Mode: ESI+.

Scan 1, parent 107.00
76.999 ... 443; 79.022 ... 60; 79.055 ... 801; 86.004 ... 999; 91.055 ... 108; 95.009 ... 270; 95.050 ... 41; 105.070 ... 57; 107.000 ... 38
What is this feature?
Unassigned. Elutes at 116 s.

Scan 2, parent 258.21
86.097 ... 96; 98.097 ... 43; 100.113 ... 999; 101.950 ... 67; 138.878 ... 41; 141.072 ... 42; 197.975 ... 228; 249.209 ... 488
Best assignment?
Unknown. Elutes at 205 s.

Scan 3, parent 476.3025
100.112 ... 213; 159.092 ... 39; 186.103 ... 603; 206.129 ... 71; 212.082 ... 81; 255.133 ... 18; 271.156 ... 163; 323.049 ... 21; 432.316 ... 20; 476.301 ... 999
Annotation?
Fragments with one fitting formula: 159.092 C10H11N2+, 100.112 C6H14N+. Elutes at 208 s.

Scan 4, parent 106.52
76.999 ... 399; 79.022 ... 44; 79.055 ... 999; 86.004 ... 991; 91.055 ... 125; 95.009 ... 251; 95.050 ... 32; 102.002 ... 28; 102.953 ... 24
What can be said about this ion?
Unknown. Elutes at 180 s.

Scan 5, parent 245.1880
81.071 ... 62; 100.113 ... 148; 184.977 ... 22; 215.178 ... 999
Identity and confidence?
Fragments with one fitting formula: 100.113 C6H14N+, 81.071 C6H9+. Elutes at 191 s.

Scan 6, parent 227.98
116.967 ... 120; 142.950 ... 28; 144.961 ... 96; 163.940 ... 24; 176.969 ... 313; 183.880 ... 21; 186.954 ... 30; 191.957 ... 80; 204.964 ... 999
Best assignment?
Likely inorganic or metal-containing ion. Elutes at 98 s.

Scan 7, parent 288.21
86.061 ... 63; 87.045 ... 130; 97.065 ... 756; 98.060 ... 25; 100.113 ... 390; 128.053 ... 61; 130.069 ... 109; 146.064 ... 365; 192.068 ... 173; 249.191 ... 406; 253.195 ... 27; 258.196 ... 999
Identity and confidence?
Fragments with one fitting formula: 100.113 C6H14N+, 97.065 C6H9O+, 87.045 C4H7O2+, 86.061 C4H8NO+. Elutes at 201 s.

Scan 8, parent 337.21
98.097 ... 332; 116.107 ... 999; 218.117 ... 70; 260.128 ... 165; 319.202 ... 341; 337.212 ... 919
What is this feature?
Fragments with one fitting formula: 116.107 C6H14NO+, 98.097 C6H12N+. Elutes at 197 s.

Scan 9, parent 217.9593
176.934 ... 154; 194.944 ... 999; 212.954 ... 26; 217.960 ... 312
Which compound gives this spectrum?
Likely inorganic or metal-containing ion. Elutes at 173 s.

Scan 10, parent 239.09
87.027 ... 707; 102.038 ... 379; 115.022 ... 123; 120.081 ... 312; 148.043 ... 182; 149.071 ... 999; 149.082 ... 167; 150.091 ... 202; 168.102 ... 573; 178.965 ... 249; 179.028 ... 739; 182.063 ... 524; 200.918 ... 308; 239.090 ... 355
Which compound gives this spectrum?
Fragments with one fitting formula: 149.082 C7H9N4+, 120.081 C8H10N+. Elutes at 181 s.

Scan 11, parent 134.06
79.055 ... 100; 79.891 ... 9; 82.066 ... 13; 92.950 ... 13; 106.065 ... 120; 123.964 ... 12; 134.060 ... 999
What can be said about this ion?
Fragments with one fitting formula: 106.065 C7H8N+, 82.066 C5H8N+, 79.055 C6H7+. Elutes at 167 s.

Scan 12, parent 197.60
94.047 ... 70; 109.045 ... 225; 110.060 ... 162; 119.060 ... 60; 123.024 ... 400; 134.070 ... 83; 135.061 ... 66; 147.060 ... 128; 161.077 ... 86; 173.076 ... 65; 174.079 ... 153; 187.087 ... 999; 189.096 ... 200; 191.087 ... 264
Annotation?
No annotation. Elutes at 211 s.

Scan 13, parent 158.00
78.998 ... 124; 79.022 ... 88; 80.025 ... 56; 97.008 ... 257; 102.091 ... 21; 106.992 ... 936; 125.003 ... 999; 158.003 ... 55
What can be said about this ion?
No annotation. Elutes at 136 s.

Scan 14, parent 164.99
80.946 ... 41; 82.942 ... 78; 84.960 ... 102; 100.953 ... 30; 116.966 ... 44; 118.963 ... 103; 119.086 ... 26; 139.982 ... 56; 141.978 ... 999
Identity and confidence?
Likely inorganic or metal-containing ion. Elutes at 190 s.

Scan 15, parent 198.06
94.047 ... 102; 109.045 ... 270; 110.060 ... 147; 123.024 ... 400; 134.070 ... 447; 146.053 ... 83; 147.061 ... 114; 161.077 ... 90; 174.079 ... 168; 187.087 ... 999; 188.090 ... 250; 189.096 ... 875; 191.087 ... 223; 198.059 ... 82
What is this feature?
Fragments with one fitting formula: 110.060 C6H8NO+. Elutes at 214 s.

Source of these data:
Acquired on: Q Exactive
Sample metadata: material: mixture of 137 standard compounds; run type: standard; dose: 1 uM; method: Q Exactive
Data set: 137 Standarts QE No Background
